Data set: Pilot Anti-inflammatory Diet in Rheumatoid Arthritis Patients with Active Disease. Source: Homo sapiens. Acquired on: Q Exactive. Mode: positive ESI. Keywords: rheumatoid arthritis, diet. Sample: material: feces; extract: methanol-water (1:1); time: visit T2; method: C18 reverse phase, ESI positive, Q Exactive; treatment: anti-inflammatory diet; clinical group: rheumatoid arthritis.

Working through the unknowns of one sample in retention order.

spec = Spectrum(spectrum_id="F1", precursor_mz=311.1238, charge="1+", retention_time_s=30, ions=[(55.055, 69, "C4H7+"), (56.050, 96, "C3H6N+"), (60.045, 73, "C2H6NO+"), (70.066, 306, "C4H8N+"), (72.082, 131, "C4H10N+"), (84.045, 311, "C4H6NO+"), (84.081, 381, "C5H10N+"), (86.097, 157, "C5H12N+"), (101.060, 78, "C5H9O2+"), (102.056, 87, "C4H8NO2+"), (110.072, 143), (118.086, 90, "C5H12NO2+ loss of C9H7NO4"), (120.081, 111, "C8H10N+ loss of C6H9NO6"), (129.102, 182, "C6H13N2O+ loss of C8H6O5"), (130.050, 71, "C5H8NO3+ loss of C9H11NO3"), (130.087, 94, "C6H12NO2+ loss of C8H7NO4"), (136.076, 690, "C8H10NO+ loss of C6H9NO5"), (147.043, 69, "C9H7O2+ loss of C5H12N2O4"), (160.076, 148, "C10H10NO+ loss of C4H9NO5"), (165.055, 315, "C9H9O3+ loss of C5H10N2O3"), (178.087, 178, "C10H12NO2+ loss of C4H7NO4"), (182.082, 429, "C9H12NO3+ loss of C5H7NO3"), (203.119, 75, "C12H15N2O+ loss of C2H4O5"), (224.093, 111, "C11H14NO4+ loss of C3H5NO2"), (247.108, 432, "C13H15N2O3+ loss of CH2O2 + H2O"), (265.120, 144), (293.113, 536, "C14H17N2O5+ loss of H2O"), (311.125, 1000, "precursor")])
Result: Composition C14H19N2O6+; not identified further. This scan alone may not settle the call. (p = 0.96)

spec = Spectrum(spectrum_id="F2", precursor_mz=449.2244, charge="1+", retention_time_s=31, ions=[(70.066, 52, "C4H8N+"), (72.081, 49, "C4H10N+"), (77.071, 20, "C2H9N2O+"), (84.045, 36, "C4H6NO+"), (84.082, 50, "C5H10N+"), (85.975, 17), (86.097, 113, "C5H12N+"), (126.056, 32, "C6H8NO2+"), (129.102, 23, "C6H13N2O+"), (161.110, 23), (201.124, 25, "C9H17N2O3+"), (308.261, 26), (357.214, 46), (385.209, 66, "C17H29N4O6+ loss of CH2O2 + H2O"), (403.219, 221, "C17H31N4O7+ loss of CH2O2"), (449.225, 1000, "precursor")])
Result: Tentative composition C18H33N4O9+. This ion alone may not settle the call. (p = 0.81)

spec = Spectrum(spectrum_id="F3", precursor_mz=453.2323, charge="1+", retention_time_s=130, ions=[(52.074, 53), (60.045, 110, "C2H6NO+"), (70.066, 316, "C4H8N+"), (72.082, 197, "C4H10N+"), (74.061, 104, "C3H8NO+"), (84.081, 124, "C5H10N+"), (86.097, 1000, "C5H12N+"), (110.071, 89, "C5H8N3+"), (120.066, 73, "C4H10NO3+"), (120.081, 101, "C8H10N+"), (129.102, 132, "C6H13N2O+"), (130.087, 73, "C6H12NO2+"), (136.076, 181, "C8H10NO+"), (157.134, 495, "C8H17N2O+"), (165.055, 83, "C9H9O3+"), (182.082, 357, "C9H12NO3+"), (185.128, 191, "C9H17N2O2+"), (201.124, 87, "C9H17N2O3+"), (223.108, 126, "C11H15N2O3+"), (247.931, 68), (269.114, 337, "C12H17N2O5+ loss of C7H17N2NaO2"), (343.400, 79), (453.228, 93, "precursor")])
Result: Ion C19H34N4NaO7+, likely [M+Na]+ of C19H34N4O7; structure open. This ion alone may not settle the call. (p = 0.77)

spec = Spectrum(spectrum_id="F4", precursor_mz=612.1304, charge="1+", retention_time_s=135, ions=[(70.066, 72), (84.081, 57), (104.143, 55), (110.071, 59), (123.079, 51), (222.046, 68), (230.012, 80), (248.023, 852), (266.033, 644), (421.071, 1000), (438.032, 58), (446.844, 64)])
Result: Low-mass fragments fit 110.071 C5H8N3+, 84.081 C5H10N+, 70.066 C4H8N+. Formula: undetermined. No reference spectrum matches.

spec = Spectrum(spectrum_id="F5", precursor_mz=495.2455, charge="1+", retention_time_s=139, ions=[(50.004, 47), (55.055, 72, "C4H7+"), (70.066, 238, "C4H8N+"), (72.082, 272, "C4H10N+"), (74.061, 59, "C3H8NO+"), (83.029, 63), (84.045, 152, "C4H6NO+"), (84.081, 191, "C5H10N+"), (86.097, 1000, "C5H12N+"), (96.921, 84), (102.055, 144, "C4H8NO2+"), (110.071, 64, "C5H8N3+"), (120.081, 192, "C8H10N+"), (129.103, 117, "C6H13N2O+"), (132.103, 60, "C6H14NO2+"), (136.076, 496, "C8H10NO+"), (157.134, 85, "C8H17N2O+"), (173.093, 67, "C7H13N2O3+"), (182.081, 73, "C9H12NO3+"), (201.088, 118, "C8H13N2O4+"), (235.144, 138), (265.118, 120, "C13H17N2O4+"), (293.114, 196, "C14H17N2O5+"), (296.773, 88), (310.138, 70)])
Result: Ion C23H35N4O8+, likely [M+H]+ of C23H34N4O8; structure open. This scan alone may not settle the call. (p = 0.85).
Chance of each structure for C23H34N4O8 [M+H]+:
  CC(C)C(N)C(=O)NC(C(=O)NC(CCC(=O)O)C(=O)NC(Cc1ccccc1)C(=O)O)C(C)O (in silico) 0.15
  other 0.85

spec = Spectrum(spectrum_id="F6", precursor_mz=540.2109, charge="1+", retention_time_s=145, ions=[(70.066, 231, "C4H8N+"), (72.082, 108, "C4H10N+"), (84.082, 111, "C5H10N+"), (86.097, 167, "C5H12N+"), (102.056, 44), (109.097, 47), (110.072, 81, "C5H8N3+"), (120.081, 72, "C8H10N+"), (129.103, 67, "C6H13N2O+"), (136.076, 99, "C8H10NO+"), (151.955, 50), (167.055, 66), (194.054, 152, "C6H9N3NaO3+"), (220.069, 147, "C8H11N3NaO3+"), (247.001, 56), (248.064, 159, "C6H10N5O6+"), (266.075, 135), (295.100, 50), (312.064, 53, "C10H15N3NaO5S+"), (363.128, 496, "C14H20N4NaO6+ loss of C7H15NO2S"), (405.175, 55, "C17H26N4NaO6+ loss of C4H9NO2S"), (449.186, 67, "C21H29N4O5S+ loss of H6NNaO3"), (476.151, 86), (476.213, 1000, "C20H31N5NaO7+ loss of CH4OS"), (540.209, 554, "precursor")])
Result: Tentative composition C21H35N5NaO8S+. This ion alone may not settle the call. (p = 0.72)

spec = Spectrum(spectrum_id="F7", precursor_mz=304.1576, charge="1+", retention_time_s=152, ions=[(70.066, 232, "C4H8N+"), (72.081, 134, "C4H10N+"), (84.081, 172, "C5H10N+"), (86.097, 169, "C5H12N+"), (99.045, 67), (120.081, 203, "C8H10N+ loss of C9H13ClN2"), (126.128, 1000, "C8H16N+ loss of C9H7ClN2"), (129.853, 61), (215.129, 73), (244.810, 62), (245.084, 183, "C14H14ClN2+ loss of C3H9N"), (247.100, 222, "C14H16ClN2+ loss of C3H7N"), (286.203, 77), (304.157, 347, "precursor")])
Result: Tentative composition C17H23ClN3+. (p = 0.67)

spec = Spectrum(spectrum_id="F8", precursor_mz=507.1883, charge="1+", retention_time_s=162, ions=[(55.055, 31), (69.922, 24), (70.066, 153, "C4H8N+"), (72.082, 141, "C4H10N+"), (80.050, 24), (84.045, 35), (84.081, 47, "C5H10N+"), (86.097, 291, "C5H12N+"), (110.072, 39), (120.081, 1000, "C8H10N+"), (129.103, 53, "C6H13N2O+"), (159.091, 30), (223.241, 34), (233.165, 62, "C14H21N2O+"), (286.116, 39), (343.867, 38)])
Result: Tentative composition C21H32N4NaO7S+. This ion alone may not settle the call. (p = 0.51)

spec = Spectrum(spectrum_id="F9", precursor_mz=930.5490, charge="1+", retention_time_s=174, ions=[(56.990, 31), (70.089, 36), (72.017, 36), (73.029, 126, "C3H5O2+"), (87.045, 215, "C4H7O2+"), (89.060, 1000, "C4H9O2+"), (95.050, 58, "C6H7O+"), (99.045, 53, "C5H7O2+"), (111.045, 209, "C6H7O2+"), (133.086, 567, "C6H13O3+"), (155.070, 58, "C8H11O3+"), (177.113, 156), (199.097, 53, "C10H15O4+"), (202.874, 38), (243.124, 134, "C12H19O5+"), (287.151, 92), (310.099, 47, "C20H12N3O+"), (331.175, 58, "C16H27O7+"), (333.824, 55), (358.976, 43), (375.200, 59, "C14H27N6O6+"), (534.411, 48), (646.584, 42)])
Result: Tentative composition C42H76N9O14+. This ion alone may not settle the call. (p = 0.68)

spec = Spectrum(spectrum_id="F10", precursor_mz=460.1347, charge="1+", retention_time_s=187, ions=[(70.066, 157, "C4H8N+"), (72.082, 100, "C4H10N+"), (83.086, 82, "C6H11+"), (84.081, 71, "C5H10N+"), (86.097, 173, "C5H12N+"), (89.060, 51, "C4H9O2+"), (120.081, 68, "C8H10N+"), (126.092, 74, "C7H12NO+"), (130.087, 69, "C6H12NO2+"), (156.077, 52, "C6H10N3O2+"), (168.077, 109, "C7H10N3O2+"), (180.102, 45, "C10H14NO2+"), (211.271, 45), (225.065, 48), (227.082, 105, "C13H11N2O2+"), (251.082, 91, "C15H11N2O2+"), (255.076, 168, "C14H11N2O3+"), (263.082, 122, "C16H11N2O2+ loss of C5H11NO7"), (279.076, 138, "C16H11N2O3+ loss of C5H11NO6"), (281.093, 164, "C16H13N2O3+ loss of C5H9NO6"), (291.076, 222), (299.103, 494, "C16H15N2O4+ loss of C5H7NO5"), (309.087, 1000, "C17H13N2O4+ loss of C4H9NO5"), (327.098, 775, "C17H15N2O5+ loss of C4H7NO4"), (394.103, 93), (424.116, 104, "C21H18N3O7+ loss of 2 H2O"), (442.125, 807, "C21H20N3O8+ loss of H2O"), (460.132, 168, "precursor")])
Result: Ion C21H22N3O9+, likely [M+H]+ of C21H21N3O9; structure open. (p = 0.87)

spec = Spectrum(spectrum_id="F11", precursor_mz=907.4620, charge="1+", retention_time_s=220, ions=[(66.901, 30), (70.066, 68, "C4H8N+"), (72.082, 42, "C4H10N+"), (84.082, 35), (86.097, 51, "C5H12N+"), (89.043, 34), (120.082, 62, "C8H10N+"), (164.072, 69, "C9H10NO2+"), (180.103, 55, "C10H14NO2+"), (218.084, 36), (236.101, 35), (283.145, 62, "C17H19N2O2+"), (303.173, 104, "C20H21N3+•"), (311.141, 204, "C18H19N2O3+"), (313.155, 83, "C18H21N2O3+"), (315.171, 1000, "C18H23N2O3+"), (399.029, 36), (428.254, 51), (440.257, 204), (448.224, 341, "C26H30N3O4+"), (547.295, 45)])
Result: Tentative composition C50H63N6O10+. (p = 0.65)

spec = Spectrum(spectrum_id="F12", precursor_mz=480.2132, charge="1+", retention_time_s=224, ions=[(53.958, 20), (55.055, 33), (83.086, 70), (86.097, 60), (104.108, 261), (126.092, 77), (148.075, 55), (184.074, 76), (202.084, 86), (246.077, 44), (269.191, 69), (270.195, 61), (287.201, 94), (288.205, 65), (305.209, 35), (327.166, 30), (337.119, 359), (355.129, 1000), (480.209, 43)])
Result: Ranked ion formulas (unconfirmed): C26H30N3O6+, score 0.59. The first would be C26H29N3O6 as [M+H]+. If C26H30N3O6+: peaks explained: 355.129 C19H19N2O5+, 337.119 C19H17N2O4+, 269.191 C19H25O+, 246.077 C13H12NO4+, 126.092 C7H12NO+, 104.108 C5H14NO+, 86.097 C5H12N+, 83.086 C6H11+. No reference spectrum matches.

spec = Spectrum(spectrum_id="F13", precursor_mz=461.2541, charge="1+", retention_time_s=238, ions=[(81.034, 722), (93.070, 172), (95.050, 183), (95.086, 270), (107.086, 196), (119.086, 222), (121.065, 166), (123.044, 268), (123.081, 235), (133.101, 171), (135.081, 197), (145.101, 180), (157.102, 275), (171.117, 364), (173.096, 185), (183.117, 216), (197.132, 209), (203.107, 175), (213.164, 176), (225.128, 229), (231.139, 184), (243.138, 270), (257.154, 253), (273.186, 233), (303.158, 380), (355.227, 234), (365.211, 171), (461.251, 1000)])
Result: Low-mass fragments fit 171.117 C13H15+, 157.102 C12H13+, 145.101 C11H13+, 135.081 C9H11O+, 133.101 C10H13+, 123.081 C8H11O+, 123.044 C7H7O2+, 121.065 C8H9O+, 119.086 C9H11+, 107.086 C8H11+, 95.086 C7H11+, 95.050 C6H7O+, 93.070 C7H9+, 81.034 C5H5O+. Formula: undetermined. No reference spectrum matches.

spec = Spectrum(spectrum_id="F14", precursor_mz=344.1864, charge="1+", retention_time_s=250, ions=[(77.049, 36), (83.086, 42, "C6H11+"), (89.061, 35), (109.103, 38), (135.954, 35), (209.136, 55), (257.140, 67), (258.150, 73, "C16H20NO2+ loss of C4H6O2"), (282.186, 47, "C19H24NO+ loss of CH2O3"), (300.196, 1000, "C19H26NO2+ loss of CO2"), (326.307, 44), (344.189, 313, "precursor")])
Result: Tentative composition C20H26NO4+. (p = 0.71)

spec = Spectrum(spectrum_id="F15", precursor_mz=481.3644, charge="1+", retention_time_s=307, ions=[(56.034, 46), (58.066, 104, "C3H8N+"), (63.044, 46, "C2H7O2+"), (67.055, 67, "C5H7+"), (69.071, 75, "C5H9+"), (76.036, 48), (79.055, 59, "C6H7+"), (81.034, 63, "C5H5O+"), (81.071, 126, "C6H9+"), (83.086, 90, "C6H11+"), (86.061, 1000, "C4H8NO+"), (95.086, 130, "C7H11+"), (97.102, 87, "C7H13+"), (121.102, 114, "C9H13+"), (124.166, 71), (132.066, 195, "C5H10NO3+"), (157.097, 124, "C7H13N2O2+"), (161.092, 274, "C6H13N2O3+"), (197.165, 59, "C11H21N2O+"), (203.103, 700, "C8H15N2O4+"), (421.292, 343)])
Result: Tentative composition C27H49N2O5+. This ion alone may not settle the call. (p = 0.55)

spec = Spectrum(spectrum_id="F16", precursor_mz=453.2954, charge="1+", retention_time_s=314, ions=[(59.050, 54, "C3H7O+"), (67.055, 58, "C5H7+"), (69.907, 41), (87.045, 47, "C4H7O2+"), (95.086, 65, "C7H11+"), (101.061, 60, "C5H9O2+"), (128.032, 100, "C3H7NNaO3+"), (201.165, 51, "C15H21+"), (366.260, 218), (453.295, 1000, "precursor")])
Result: Ion C22H42N2NaO6+, likely [M+Na]+ of C22H42N2O6; structure open. This scan alone may not settle the call. (p = 0.71).
Chance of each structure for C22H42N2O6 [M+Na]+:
  N-3-hydroxy-13-methyl-hexadecanoyl glycyl-serine, CC(C)CCCCCCCCCCCC(O)CC(=O)NCC(=O)NC(CO)C(=O)O 0.28
  CCCCCCCCCCCCCCC(O)CC(=O)NCC(=O)NC(CO)C(=O)O (in silico) 0.03
  other 0.69

spec = Spectrum(spectrum_id="F17", precursor_mz=463.3029, charge="1+", retention_time_s=340, ions=[(52.919, 35), (54.894, 27), (55.055, 44, "C4H7+"), (67.055, 36, "C5H7+"), (81.071, 128, "C6H9+"), (93.070, 77, "C7H9+"), (95.086, 54, "C7H11+"), (107.086, 37, "C8H11+"), (109.066, 34, "C7H9O+"), (109.102, 40, "C8H13+"), (137.061, 51, "C8H9O2+"), (145.102, 35, "C11H13+"), (163.148, 30, "C12H19+"), (311.944, 39), (403.283, 199, "C23H40NaO4+ loss of C2H4O2"), (463.302, 1000, "precursor")])
Result: Tentative composition C25H44NaO6+. This ion alone may not settle the call. (p = 0.68)

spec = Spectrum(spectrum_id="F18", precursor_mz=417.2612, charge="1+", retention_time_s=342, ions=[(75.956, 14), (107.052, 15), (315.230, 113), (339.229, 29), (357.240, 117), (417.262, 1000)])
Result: Ion C23H38NaO5+, likely [M+Na]+ of C23H38O5; structure open.

spec = Spectrum(spectrum_id="F19", precursor_mz=373.2737, charge="1+", retention_time_s=353, ions=[(53.970, 61), (56.980, 64), (69.070, 87, "C5H9+"), (81.071, 183, "C6H9+"), (95.086, 147, "C7H11+"), (107.086, 281, "C8H11+"), (109.102, 139, "C8H13+"), (119.086, 124, "C9H11+"), (121.064, 129, "C8H9O+"), (121.101, 132, "C9H13+"), (133.101, 95, "C10H13+"), (137.060, 438, "C8H9O2+"), (147.079, 87), (147.117, 185, "C11H15+"), (159.117, 87, "C12H15+"), (161.096, 110, "C11H13O+"), (163.076, 173, "C10H11O2+"), (177.091, 590, "C11H13O2+ loss of C13H24O"), (187.214, 89), (191.107, 309, "C12H15O2+ loss of C12H22O"), (199.149, 121, "C15H19+ loss of C9H18O3"), (201.165, 111, "C15H21+ loss of C9H16O3"), (215.179, 424, "C16H23+ loss of C8H14O3"), (309.257, 1000), (337.252, 271, "C24H33O+ loss of 2 H2O"), (355.265, 962, "C24H35O2+ loss of H2O"), (373.276, 253, "precursor")])
Result: Composition C24H37O3+; not identified further. (p = 1.00)
